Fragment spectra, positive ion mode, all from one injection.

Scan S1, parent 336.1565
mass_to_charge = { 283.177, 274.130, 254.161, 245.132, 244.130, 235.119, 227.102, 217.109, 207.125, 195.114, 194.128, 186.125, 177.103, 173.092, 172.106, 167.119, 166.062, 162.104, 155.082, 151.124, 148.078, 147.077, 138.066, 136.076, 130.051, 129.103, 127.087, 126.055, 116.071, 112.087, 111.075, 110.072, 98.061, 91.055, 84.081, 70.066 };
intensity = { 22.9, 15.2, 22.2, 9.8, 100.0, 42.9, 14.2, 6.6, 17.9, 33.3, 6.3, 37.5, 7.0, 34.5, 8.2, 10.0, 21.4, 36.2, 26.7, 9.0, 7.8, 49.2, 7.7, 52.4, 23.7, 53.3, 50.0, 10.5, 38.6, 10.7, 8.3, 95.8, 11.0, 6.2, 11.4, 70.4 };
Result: Likely Tyr-Gly-Pro, NC(Cc1ccc(O)cc1)C(=O)NCC(=O)N1CCCC1C(=O)O or a close isomer (C16H21N3O5, [M+H]+). Likely class: Carboxylic acids and derivatives. Observed at 2.2 min.
Fragment ions: m/z 70.066 C4H8N+ | m/z 84.081 C5H10N+ | m/z 91.055 C7H7+ | m/z 98.061 C5H8NO+ | m/z 110.072 C5H8N3+ | m/z 112.087 C5H10N3+ | m/z 116.071 C5H10NO2+ | m/z 126.055 C6H8NO2+ | m/z 127.087 C6H11N2O+ | m/z 129.103 C6H13N2O+ | m/z 130.051 C5H8NO3+ | m/z 136.076 C8H10NO+ | m/z 138.066 C6H8N3O+ | m/z 147.077 C5H11N2O3+ | m/z 151.124 C9H15N2+ | m/z 155.082 C7H11N2O2+ | m/z 162.104 C9H12N3+ | m/z 166.062 C7H8N3O2+ | m/z 167.119 C9H15N2O+ | m/z 173.092 C7H13N2O3+ | m/z 177.103 C10H13N2O+ | m/z 186.125 C8H16N3O2+ | m/z 195.114 C10H15N2O2+ | m/z 217.109 C10H17O5+ | m/z 244.130 C10H18N3O4+ loss of C6H4O
Candidates for C16H21N3O5 [M+H]+, with the chance of each: Tyr-Gly-Pro, NC(Cc1ccc(O)cc1)C(=O)NCC(=O)N1CCCC1C(=O)O, p=73% | something else, p=27%

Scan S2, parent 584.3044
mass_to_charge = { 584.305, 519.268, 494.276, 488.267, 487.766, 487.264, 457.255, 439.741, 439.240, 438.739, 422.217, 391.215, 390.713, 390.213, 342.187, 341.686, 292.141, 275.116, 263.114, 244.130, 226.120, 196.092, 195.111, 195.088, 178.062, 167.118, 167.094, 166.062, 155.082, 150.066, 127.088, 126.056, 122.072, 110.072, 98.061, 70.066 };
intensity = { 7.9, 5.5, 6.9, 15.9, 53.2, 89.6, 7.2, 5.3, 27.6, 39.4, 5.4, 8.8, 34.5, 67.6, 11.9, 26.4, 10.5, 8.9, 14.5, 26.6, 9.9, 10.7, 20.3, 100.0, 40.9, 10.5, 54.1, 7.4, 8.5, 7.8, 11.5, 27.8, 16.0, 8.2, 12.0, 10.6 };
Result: By mass alone: 155.082 C7H11N2O2+, 127.088 C6H11N2O+, 126.056 C6H8NO2+, 122.072 C6H8N3+, 110.072 C5H8N3+, 98.061 C5H8NO+. Observed at 2.3 min.

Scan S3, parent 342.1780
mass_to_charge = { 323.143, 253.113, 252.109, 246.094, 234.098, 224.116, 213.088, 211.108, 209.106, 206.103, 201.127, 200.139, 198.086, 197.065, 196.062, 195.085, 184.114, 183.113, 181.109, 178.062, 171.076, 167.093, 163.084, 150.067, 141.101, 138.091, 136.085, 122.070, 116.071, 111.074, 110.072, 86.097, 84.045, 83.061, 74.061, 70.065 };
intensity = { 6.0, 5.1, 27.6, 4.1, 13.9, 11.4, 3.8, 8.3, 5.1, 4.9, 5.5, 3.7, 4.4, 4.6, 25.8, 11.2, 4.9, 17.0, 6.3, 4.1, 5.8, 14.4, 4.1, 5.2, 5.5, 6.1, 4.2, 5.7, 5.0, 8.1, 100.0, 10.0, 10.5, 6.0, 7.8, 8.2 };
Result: Tentative composition C14H24N5O5+. Observed at 1.6 min.
Fragment ions: m/z 70.065 C4H8N+ | m/z 74.061 C3H8NO+ | m/z 83.061 C4H7N2+ | m/z 84.045 C4H6NO+ | m/z 86.097 C5H12N+ | m/z 110.072 C5H8N3+ | m/z 116.071 C5H10NO2+ | m/z 150.067 C7H8N3O+ | m/z 163.084 C4H11N4O3+ | m/z 178.062 C8H8N3O2+ | m/z 181.109 C8H13N4O+ | m/z 183.113 C9H15N2O2+ | m/z 196.062 C9H10NO4+ | m/z 206.103 C8H16NO5+ | m/z 211.108 C10H15N2O3+ | m/z 224.116 C9H14N5O2+ | m/z 252.109 C10H14N5O3+ loss of C4H10O2
Candidates for C14H23N5O5 [M+H]+, with the chance of each: CC(C)C(NC(=O)C(CO)NC(=O)C(N)Cc1cnc[nH]1)C(=O)O, p=6% | CC(O)C(N)C(=O)NC(Cc1cnc[nH]1)C(=O)NC(C)(C)C(=O)O (in silico), p=4% | something else, p=90%

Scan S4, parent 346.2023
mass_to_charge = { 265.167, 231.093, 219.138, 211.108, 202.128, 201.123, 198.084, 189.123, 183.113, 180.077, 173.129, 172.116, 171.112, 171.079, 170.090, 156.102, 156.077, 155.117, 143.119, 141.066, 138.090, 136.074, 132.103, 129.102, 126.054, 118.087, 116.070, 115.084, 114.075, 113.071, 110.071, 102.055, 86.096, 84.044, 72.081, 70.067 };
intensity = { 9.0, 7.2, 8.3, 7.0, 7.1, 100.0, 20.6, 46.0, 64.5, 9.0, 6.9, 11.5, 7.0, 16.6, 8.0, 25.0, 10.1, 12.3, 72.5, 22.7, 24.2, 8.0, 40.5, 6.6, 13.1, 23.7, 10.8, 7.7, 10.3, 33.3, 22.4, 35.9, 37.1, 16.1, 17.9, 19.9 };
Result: Tentative composition C20H28NO4+. Some main peaks are unassigned, so the spectrum may be mixed. Observed at 1.7 min.

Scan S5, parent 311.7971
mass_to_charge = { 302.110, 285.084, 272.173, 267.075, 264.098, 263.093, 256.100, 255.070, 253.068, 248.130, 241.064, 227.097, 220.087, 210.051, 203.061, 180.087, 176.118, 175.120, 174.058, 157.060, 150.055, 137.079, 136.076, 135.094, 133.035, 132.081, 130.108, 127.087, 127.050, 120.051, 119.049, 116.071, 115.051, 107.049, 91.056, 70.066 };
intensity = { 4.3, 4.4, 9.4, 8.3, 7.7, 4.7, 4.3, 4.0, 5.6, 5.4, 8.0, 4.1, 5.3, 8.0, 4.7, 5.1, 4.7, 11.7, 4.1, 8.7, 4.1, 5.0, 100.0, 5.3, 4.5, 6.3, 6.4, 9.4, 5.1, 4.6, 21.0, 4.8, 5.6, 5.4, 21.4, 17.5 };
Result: By mass alone: 70.066 C4H8N+. Observed at 1.6 min.

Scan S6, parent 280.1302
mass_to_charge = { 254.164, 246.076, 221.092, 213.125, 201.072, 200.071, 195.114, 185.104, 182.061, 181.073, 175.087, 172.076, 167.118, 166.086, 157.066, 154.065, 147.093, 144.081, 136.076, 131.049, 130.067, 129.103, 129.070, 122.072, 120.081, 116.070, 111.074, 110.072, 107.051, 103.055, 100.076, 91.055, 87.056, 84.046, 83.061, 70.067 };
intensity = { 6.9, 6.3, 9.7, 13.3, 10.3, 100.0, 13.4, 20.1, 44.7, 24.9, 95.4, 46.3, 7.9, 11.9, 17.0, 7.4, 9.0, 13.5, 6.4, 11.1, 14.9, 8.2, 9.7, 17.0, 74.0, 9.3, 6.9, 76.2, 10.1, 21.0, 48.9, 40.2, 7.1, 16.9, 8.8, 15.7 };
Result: Likely asparaginyl-phenylalanine, NC(=O)CC(N)C(=O)NC(Cc1ccccc1)C(=O)O or a close isomer (C13H17N3O4, [M+H]+). Observed at 1.3 min.
Fragment ions: m/z 83.061 C4H7N2+ | m/z 84.046 C4H6NO+ | m/z 87.056 C3H7N2O+ | m/z 91.055 C7H7+ | m/z 100.076 C5H10NO+ | m/z 103.055 C8H7+ | m/z 110.072 C5H8N3+ | m/z 120.081 C8H10N+ | m/z 122.072 C6H8N3+ | m/z 129.070 C10H9+ | m/z 129.103 C6H13N2O+ | m/z 131.049 C9H7O+ | m/z 136.076 C8H10NO+ | m/z 144.081 C10H10N+ | m/z 157.066 C11H9O+ | m/z 166.086 C9H12NO2+ | m/z 167.118 C9H15N2O+ | m/z 172.076 C11H10NO+ | m/z 175.087 C10H11N2O+ | m/z 182.061 C12H8NO+ loss of CH10N2O3 | m/z 195.114 C10H15N2O2+ loss of C3H3NO2 | m/z 200.071 C12H10NO2+ loss of CH8N2O2 | m/z 213.125 C10H17N2O3+ loss of C3HNO
Candidates for C13H17N3O4 [M+H]+, with the chance of each: asparaginyl-phenylalanine, NC(=O)CC(N)C(=O)NC(Cc1ccccc1)C(=O)O, p=76% | something else, p=24%

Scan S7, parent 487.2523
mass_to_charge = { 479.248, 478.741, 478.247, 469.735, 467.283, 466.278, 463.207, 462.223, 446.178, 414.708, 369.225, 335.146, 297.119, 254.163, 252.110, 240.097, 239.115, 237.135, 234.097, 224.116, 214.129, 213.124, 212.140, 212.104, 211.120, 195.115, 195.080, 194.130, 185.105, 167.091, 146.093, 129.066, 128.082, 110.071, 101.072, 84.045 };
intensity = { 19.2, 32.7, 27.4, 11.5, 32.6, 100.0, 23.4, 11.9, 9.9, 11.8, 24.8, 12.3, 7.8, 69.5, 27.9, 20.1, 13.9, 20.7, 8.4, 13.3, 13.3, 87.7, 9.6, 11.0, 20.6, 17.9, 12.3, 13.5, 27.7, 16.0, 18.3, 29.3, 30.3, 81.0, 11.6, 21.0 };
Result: By mass alone: 146.093 C5H12N3O2+, 129.066 C5H9N2O2+, 128.082 C5H10N3O+, 110.071 C5H8N3+, 101.072 C4H9N2O+, 84.045 C4H6NO+. Observed at 1.5 min.

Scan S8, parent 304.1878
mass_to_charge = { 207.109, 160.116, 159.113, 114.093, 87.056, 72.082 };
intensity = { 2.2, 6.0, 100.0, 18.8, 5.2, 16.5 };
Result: Tentatively Ser-Val-Val, CC(C)C(NC(=O)C(NC(=O)C(N)CO)C(C)C)C(=O)O or a related isomer (C13H25N3O5, [M+H]+). Observed at 1.5 min.
Fragment ions: m/z 72.082 C4H10N+ | m/z 87.056 C3H7N2O+ | m/z 114.093 C6H12NO+ | m/z 159.113 C7H15N2O2+
Candidates for C13H25N3O5 [M+H]+, with the chance of each: Ser-Val-Val, CC(C)C(NC(=O)C(NC(=O)C(N)CO)C(C)C)C(=O)O, p=65% | something else, p=35%

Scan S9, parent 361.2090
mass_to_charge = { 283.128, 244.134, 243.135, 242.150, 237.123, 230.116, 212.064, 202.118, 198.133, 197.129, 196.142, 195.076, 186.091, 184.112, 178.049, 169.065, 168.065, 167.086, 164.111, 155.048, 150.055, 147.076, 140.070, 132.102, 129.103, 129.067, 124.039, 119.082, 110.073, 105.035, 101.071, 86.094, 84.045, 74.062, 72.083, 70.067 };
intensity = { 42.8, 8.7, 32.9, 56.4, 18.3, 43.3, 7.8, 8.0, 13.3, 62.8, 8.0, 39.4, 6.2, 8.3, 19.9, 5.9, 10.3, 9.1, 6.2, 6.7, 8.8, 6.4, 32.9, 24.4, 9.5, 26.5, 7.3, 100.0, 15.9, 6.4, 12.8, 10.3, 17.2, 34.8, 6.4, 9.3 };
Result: By mass alone: 147.076 C5H11N2O3+, 129.103 C6H13N2O+, 119.082 C4H11N2O2+, 101.071 C4H9N2O+, 84.045 C4H6NO+. Formula candidates: C15H29N4O6+, score 0.17. Observed at 1.6 min.

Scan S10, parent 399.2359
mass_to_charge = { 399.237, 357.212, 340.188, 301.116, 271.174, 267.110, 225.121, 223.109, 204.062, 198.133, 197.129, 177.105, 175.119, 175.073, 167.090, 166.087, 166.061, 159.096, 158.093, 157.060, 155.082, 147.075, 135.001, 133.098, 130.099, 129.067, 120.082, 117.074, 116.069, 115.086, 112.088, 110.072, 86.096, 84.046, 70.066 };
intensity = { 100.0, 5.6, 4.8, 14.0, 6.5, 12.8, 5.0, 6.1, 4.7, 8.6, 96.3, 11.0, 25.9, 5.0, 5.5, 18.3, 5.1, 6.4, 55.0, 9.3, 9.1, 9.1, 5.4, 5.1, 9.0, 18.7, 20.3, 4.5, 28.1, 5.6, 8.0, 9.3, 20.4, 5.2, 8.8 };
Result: Likely Pyroglutamylisoleucylarginine, CCC(C)C(NC(=O)C1CCC(=O)N1)C(=O)NC(CCCN=C(N)N)C(=O)O or a close isomer (C17H30N6O5, [M+H]+). Likely class: Polypeptides. Observed at 1.8 min.
Fragment ions: m/z 70.066 C4H8N+ | m/z 84.046 C4H6NO+ | m/z 86.096 C5H12N+ | m/z 110.072 C5H8N3+ | m/z 112.088 C5H10N3+ | m/z 120.082 C8H10N+ | m/z 129.067 C5H9N2O2+ | m/z 133.098 C5H13N2O2+ | m/z 155.082 C7H11N2O2+ | m/z 158.093 C6H12N3O2+ | m/z 166.061 C7H8N3O2+ | m/z 166.087 C9H12NO2+ | m/z 175.073 C7H7N6+ | m/z 175.119 C6H15N4O2+ | m/z 197.129 C10H17N2O2+ | m/z 204.062 C6H10N3O5+ | m/z 223.109 C11H15N2O3+ | m/z 225.121 C6H17N4O5+ | m/z 267.110 C11H15N4O4+ | m/z 271.174 C7H23N6O5+ | m/z 340.188 C16H26N3O5+ loss of CH5N3 | m/z 399.237 precursor
Candidates for C17H30N6O5 [M+H]+, with the chance of each: CC(C)CC(NC(=O)C1CCC(=O)N1)C(=O)NC(CCCN=C(N)N)C(=O)O, p=13% | Pyroglutamylisoleucylarginine, CCC(C)C(NC(=O)C1CCC(=O)N1)C(=O)NC(CCCN=C(N)N)C(=O)O, p=8% | something else, p=79%

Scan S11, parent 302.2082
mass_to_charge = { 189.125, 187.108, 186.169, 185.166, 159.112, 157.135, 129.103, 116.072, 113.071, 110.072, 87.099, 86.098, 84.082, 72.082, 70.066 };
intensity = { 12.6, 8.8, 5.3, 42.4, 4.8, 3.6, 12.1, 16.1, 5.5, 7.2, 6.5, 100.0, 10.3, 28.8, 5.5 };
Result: Tentatively Val-Ala-Ile, CCC(C)C(NC(=O)C(C)NC(=O)C(N)C(C)C)C(=O)O or a related isomer (C14H27N3O4, [M+H]+). Likely class: Polypeptides. Observed at 2.1 min.
Fragment ions: m/z 70.066 C4H8N+ | m/z 72.082 C4H10N+ | m/z 84.082 C5H10N+ | m/z 86.098 C5H12N+ | m/z 110.072 C5H8N3+ | m/z 113.071 C5H9N2O+ | m/z 116.072 C5H10NO2+ | m/z 129.103 C6H13N2O+ | m/z 185.166 C10H21N2O+ | m/z 189.125 C8H17N2O3+

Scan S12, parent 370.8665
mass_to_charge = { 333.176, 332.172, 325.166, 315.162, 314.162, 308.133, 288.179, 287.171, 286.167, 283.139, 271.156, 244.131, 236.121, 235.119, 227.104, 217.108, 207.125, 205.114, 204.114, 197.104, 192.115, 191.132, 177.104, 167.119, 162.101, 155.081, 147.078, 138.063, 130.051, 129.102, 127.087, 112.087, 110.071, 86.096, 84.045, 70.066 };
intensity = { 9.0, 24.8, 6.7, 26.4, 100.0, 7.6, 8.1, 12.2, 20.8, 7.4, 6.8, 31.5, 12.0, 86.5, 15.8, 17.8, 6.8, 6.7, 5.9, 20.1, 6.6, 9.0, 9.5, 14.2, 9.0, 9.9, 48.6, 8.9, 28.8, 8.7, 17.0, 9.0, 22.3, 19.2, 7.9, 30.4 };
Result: By mass alone: 167.119 C9H15N2O+, 147.078 C5H11N2O3+, 130.051 C5H8NO3+, 112.087 C5H10N3+, 86.096 C5H12N+, 84.045 C4H6NO+, 70.066 C4H8N+. Observed at 2.1 min.

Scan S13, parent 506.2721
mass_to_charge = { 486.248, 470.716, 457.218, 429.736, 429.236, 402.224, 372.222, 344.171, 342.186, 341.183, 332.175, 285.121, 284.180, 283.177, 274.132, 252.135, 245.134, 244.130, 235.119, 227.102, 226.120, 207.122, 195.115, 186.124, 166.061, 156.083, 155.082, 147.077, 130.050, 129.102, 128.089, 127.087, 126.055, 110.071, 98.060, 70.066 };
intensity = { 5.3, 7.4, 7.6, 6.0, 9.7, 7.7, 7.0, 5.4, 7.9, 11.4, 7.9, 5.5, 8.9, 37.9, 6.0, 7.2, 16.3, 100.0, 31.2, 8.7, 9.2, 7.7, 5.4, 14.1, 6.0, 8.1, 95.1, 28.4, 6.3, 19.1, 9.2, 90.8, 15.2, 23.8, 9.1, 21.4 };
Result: By mass alone: 166.061 C7H8N3O2+, 155.082 C7H11N2O2+, 147.077 C5H11N2O3+, 130.050 C5H8NO3+, 70.066 C4H8N+. Formula candidates: C22H40N3O10+, score 0.26. Observed at 2.2 min.

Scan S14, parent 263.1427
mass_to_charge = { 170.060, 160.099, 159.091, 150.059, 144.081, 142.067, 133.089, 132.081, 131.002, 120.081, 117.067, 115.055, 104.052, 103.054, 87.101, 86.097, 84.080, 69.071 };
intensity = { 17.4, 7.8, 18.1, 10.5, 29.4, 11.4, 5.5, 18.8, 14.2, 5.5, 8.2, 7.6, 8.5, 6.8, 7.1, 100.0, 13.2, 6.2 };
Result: Tentative composition C11H23N2O3S+. This spectrum alone may not be enough to confirm it. Observed at 1.9 min.
Fragment ions: m/z 69.071 C5H9+ | m/z 84.080 C5H10N+ | m/z 86.097 C5H12N+ | m/z 115.055 C9H7+ | m/z 120.081 C8H10N+ | m/z 132.081 C9H10N+ | m/z 144.081 C10H10N+ | m/z 150.059 C5H12NO2S+
Candidates for C11H22N2O3S [M+H]+, with the chance of each: Leu-met, CSCCC(NC(=O)C(N)CC(C)C)C(=O)O, p=11% | H-Ile-Met-OH, CCC(C)C(N)C(=O)NC(CCSC)C(=O)O, p=4% | something else, p=85%

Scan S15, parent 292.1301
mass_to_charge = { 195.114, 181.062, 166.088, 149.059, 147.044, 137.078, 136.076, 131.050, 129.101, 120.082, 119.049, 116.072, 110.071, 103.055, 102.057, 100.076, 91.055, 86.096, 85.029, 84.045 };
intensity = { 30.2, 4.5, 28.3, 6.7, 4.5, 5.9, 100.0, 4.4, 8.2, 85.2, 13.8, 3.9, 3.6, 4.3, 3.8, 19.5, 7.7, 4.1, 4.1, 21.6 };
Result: Ion C14H18N3O4+, likely [M+H]+ of C14H17N3O4; structure open. Observed at 1.7 min.
Fragment ions: m/z 84.045 C4H6NO+ | m/z 85.029 C4H5O2+ | m/z 91.055 C7H7+ | m/z 100.076 C5H10NO+ | m/z 103.055 C8H7+ | m/z 119.049 C8H7O+ | m/z 120.082 C8H10N+ | m/z 131.050 C9H7O+ | m/z 136.076 C8H10NO+ | m/z 147.044 C9H7O2+ | m/z 166.088 C9H12NO2+ | m/z 181.062 C8H9N2O3+ | m/z 195.114 C10H15N2O2+ loss of C4H3NO2

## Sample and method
Source: Homo sapiens
Instrument: maXis
Extract: methanol
Time: time point 3
Material: saliva
Data set: SEED - Saliva Metabolomics
Tags: SEED, Saliva
Repository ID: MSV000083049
